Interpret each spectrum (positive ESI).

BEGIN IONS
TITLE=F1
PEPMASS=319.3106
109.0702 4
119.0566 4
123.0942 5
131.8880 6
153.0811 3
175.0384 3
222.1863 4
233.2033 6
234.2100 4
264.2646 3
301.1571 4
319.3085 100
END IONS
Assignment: Best ion formula, uncertain: C21H39N2+. A better scan would help confirm this. Eluted at 9.0 min.

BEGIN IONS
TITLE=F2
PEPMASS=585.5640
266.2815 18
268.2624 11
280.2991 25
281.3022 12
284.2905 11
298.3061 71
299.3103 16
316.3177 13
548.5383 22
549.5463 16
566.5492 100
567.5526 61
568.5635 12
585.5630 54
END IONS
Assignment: Neutral losses: H2O to 567.5526. A weak lead: Cer 36:0;O3, C36H73NO4, [M+H]+. The selected precursor is its M+1 isotope peak. Eluted at 9.9 min.

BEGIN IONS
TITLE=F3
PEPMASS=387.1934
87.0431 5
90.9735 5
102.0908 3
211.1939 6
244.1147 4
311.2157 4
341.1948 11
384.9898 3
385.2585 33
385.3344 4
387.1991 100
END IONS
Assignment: Fragments with one fitting formula: 102.0908 C5H12NO+, 87.0431 C4H7O2+. Eluted at 10.5 min.

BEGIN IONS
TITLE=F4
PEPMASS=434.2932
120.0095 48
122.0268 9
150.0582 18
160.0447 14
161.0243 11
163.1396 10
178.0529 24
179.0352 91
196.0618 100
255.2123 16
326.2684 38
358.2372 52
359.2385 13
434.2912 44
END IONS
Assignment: Assigned ions: 358.2372 C19H36NO3S+, 255.2123 C16H31S+, 196.0618 C6H14NO4S+, 179.0352 C6H11O4S+, 122.0268 C3H8NO2S+, 120.0095 C3H6NO2S+. [M+H]+ of C22H43NO5S; a weak lead is CCCCCCCCCCCCCCCC(=O)NC(CSCC(O)CO)C(=O)O or something close to it. Eluted at 6.3 min.
Chance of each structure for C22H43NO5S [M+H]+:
CCCCCCCCCCCCCCCC(=O)NC(CSCC(O)CO)C(=O)O, p=58%
CCCCCCCCCCCCCCCC(=O)NC(CSC(CO)CO)C(=O)O, p=4%
not listed, p=38%

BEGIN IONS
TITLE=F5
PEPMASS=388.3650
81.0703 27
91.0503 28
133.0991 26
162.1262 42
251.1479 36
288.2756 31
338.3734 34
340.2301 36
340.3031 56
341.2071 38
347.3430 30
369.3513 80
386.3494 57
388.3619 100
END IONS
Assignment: Fragments with one fitting formula: 162.1262 C11H16N+, 81.0703 C6H9+. Eluted at 9.6 min.

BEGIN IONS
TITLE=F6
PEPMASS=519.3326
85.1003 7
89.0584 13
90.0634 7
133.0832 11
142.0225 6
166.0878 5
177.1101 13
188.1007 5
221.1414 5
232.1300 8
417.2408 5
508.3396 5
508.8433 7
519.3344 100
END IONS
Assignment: Fragments with one fitting formula: 89.0584 C4H9O2+, 85.1003 C6H13+. Possible markers: 89.0584 (polyethylene glycol unit). Eluted at 6.7 min.

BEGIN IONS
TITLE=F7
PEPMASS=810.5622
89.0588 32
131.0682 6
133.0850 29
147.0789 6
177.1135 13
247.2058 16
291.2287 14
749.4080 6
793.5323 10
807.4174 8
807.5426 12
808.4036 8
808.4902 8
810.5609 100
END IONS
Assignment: Neutral losses: NH3 to 793.5323. Best ion formula, uncertain: C45H81NO9P+. A better scan would help confirm this. Eluted at 6.3 min.

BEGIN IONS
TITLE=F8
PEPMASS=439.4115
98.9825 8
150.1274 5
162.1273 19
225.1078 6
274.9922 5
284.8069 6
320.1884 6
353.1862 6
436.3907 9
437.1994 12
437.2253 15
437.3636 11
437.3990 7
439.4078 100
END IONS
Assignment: Fragments with one fitting formula: 162.1273 C11H16N+, 150.1274 C10H16N+. Eluted at 10.0 min.

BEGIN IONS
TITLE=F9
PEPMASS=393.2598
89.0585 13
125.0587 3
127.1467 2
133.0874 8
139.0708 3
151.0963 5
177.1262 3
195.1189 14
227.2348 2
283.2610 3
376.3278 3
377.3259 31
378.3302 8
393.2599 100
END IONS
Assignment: Fragments with one fitting formula: 127.1467 C9H19+, 89.0585 C4H9O2+. Possible markers: 89.0585 (polyethylene glycol unit). Eluted at 7.0 min.

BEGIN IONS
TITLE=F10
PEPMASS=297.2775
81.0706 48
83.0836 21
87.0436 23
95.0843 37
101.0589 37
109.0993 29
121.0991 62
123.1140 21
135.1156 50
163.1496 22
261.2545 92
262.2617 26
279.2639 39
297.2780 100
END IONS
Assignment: Neutral losses: H2O to 279.2639, 2 H2O to 261.2545. Main product ions: 261.2545 C19H33+, 121.0991 C9H13+. Ion C19H37O2+, likely [M+H]+ of C19H36O2; structure open. Eluted at 6.5 min.

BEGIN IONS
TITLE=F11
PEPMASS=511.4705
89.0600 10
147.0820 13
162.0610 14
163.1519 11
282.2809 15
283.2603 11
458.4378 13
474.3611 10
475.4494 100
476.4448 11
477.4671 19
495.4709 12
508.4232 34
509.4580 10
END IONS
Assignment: Main product ions: 475.4494 C32H59O2+, 283.2603 C18H35O2+. Best ion formula, uncertain: C32H63O4+. Eluted at 9.6 min.

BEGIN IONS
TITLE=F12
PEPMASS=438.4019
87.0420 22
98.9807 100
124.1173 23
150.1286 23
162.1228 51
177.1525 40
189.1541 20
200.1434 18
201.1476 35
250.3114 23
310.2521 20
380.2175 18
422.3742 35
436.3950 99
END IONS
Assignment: No annotation. Eluted at 10.4 min.

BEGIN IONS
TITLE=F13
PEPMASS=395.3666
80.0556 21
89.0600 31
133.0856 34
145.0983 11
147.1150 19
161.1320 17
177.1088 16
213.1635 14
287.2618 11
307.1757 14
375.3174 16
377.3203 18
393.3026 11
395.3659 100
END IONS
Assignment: Best ion formula, uncertain: C29H47+. A better scan would help confirm this. Some main peaks are unassigned, so the spectrum may be mixed. Eluted at 7.1 min.

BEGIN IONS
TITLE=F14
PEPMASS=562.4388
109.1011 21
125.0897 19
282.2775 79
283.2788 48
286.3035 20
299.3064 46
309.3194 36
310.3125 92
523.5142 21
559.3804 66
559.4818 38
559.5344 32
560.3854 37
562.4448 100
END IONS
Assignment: Fragments with one fitting formula: 109.1011 C8H13+. Eluted at 9.3 min.

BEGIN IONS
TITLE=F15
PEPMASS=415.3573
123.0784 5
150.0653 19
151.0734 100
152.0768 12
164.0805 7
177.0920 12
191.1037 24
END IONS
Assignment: Fragments: 191.1037 C12H15O2+, 151.0734 C9H11O2+, 123.0784 C8H11O+. Best ion formula, uncertain: C28H47O2+. Class: Prenol lipids. Eluted at 9.5 min.
Chance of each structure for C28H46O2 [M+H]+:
CC(C)=CCCC(C)CCCC(C)CCCC1(C)CCc2cc(O)c(C)c(C)c2O1, p=28%
CC(C)=CCCC(C)CCCC(C)CCCC1(C)CCc2c(C)c(O)cc(C)c2O1, p=13%
not listed, p=59%

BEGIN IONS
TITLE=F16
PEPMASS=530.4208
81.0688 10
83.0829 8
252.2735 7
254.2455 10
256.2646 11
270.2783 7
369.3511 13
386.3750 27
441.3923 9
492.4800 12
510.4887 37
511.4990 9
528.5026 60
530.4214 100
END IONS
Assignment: Fragments with one fitting formula: 81.0688 C6H9+. Eluted at 8.9 min.

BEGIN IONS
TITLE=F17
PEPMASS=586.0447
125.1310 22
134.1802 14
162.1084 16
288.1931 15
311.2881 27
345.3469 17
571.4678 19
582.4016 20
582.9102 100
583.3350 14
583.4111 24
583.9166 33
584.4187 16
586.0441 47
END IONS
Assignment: Fragments with one fitting formula: 125.1310 C9H17+. Eluted at 8.5 min.

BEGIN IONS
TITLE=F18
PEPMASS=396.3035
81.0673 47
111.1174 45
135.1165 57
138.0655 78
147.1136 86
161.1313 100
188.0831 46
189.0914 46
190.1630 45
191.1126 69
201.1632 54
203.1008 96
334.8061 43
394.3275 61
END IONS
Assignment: Fragments with one fitting formula: 161.1313 C12H17+, 135.1165 C10H15+. Eluted at 8.2 min.

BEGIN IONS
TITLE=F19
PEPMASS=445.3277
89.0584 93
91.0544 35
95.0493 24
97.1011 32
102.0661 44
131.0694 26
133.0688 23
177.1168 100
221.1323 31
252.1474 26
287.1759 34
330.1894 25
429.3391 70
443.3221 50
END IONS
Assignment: Fragments with one fitting formula: 97.1011 C7H13+, 91.0544 C7H7+, 89.0584 C4H9O2+. Possible markers: 91.0544 (benzyl or tropylium), 89.0584 (polyethylene glycol unit). Eluted at 7.4 min.

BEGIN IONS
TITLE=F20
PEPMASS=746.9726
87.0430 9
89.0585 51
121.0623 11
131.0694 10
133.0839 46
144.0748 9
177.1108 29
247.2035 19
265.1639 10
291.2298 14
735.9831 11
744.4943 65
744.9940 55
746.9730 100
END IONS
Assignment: Fragments with one fitting formula: 144.0748 C5H10N3O2+, 89.0585 C4H9O2+, 87.0430 C4H7O2+. Possible markers: 89.0585 (polyethylene glycol unit). Eluted at 6.2 min.

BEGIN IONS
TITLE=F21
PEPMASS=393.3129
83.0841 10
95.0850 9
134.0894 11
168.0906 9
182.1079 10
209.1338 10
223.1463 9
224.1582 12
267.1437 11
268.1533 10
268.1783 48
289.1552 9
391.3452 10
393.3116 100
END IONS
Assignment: Best ion formula, uncertain: C28H41O+. A better scan would help confirm this. Eluted at 9.0 min.

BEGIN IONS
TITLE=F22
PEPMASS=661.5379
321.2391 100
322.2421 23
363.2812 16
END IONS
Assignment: Composition C41H73O6+; not identified further. A better scan would help confirm this. Eluted at 6.7 min.

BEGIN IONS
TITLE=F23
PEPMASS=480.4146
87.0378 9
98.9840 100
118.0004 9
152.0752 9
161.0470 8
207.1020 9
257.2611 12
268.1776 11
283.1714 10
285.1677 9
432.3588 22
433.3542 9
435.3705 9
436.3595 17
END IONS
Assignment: Best ion formula, uncertain: C26H59NO4P+. A better scan would help confirm this. Eluted at 9.4 min.

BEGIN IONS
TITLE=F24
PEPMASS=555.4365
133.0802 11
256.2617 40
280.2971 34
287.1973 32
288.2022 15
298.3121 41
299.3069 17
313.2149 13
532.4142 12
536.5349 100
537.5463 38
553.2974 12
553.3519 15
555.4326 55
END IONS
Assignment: Unassigned. Eluted at 10.5 min.

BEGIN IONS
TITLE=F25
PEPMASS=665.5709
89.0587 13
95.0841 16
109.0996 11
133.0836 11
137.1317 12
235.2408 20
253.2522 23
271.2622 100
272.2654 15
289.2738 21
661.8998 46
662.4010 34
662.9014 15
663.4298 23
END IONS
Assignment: Fragments with one fitting formula: 137.1317 C10H17+, 95.0841 C7H11+, 89.0587 C4H9O2+. Eluted at 6.2 min.

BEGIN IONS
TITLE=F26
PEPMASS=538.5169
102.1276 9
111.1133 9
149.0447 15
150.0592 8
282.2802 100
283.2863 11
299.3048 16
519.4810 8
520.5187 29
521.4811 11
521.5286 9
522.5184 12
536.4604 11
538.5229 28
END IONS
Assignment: Best ion formula, uncertain: C34H68NO3+. Eluted at 9.7 min.

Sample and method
Organism or sample type: Homo sapiens
MS platform: maXis impact HD
Preparation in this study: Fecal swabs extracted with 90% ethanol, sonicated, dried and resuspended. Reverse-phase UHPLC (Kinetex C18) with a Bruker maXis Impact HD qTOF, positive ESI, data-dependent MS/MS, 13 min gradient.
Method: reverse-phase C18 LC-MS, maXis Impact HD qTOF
Extract: 90% ethanol-water
Material: stool (fecal swab)
Data set: American Gut Phase 1 - Metabolomics
Repository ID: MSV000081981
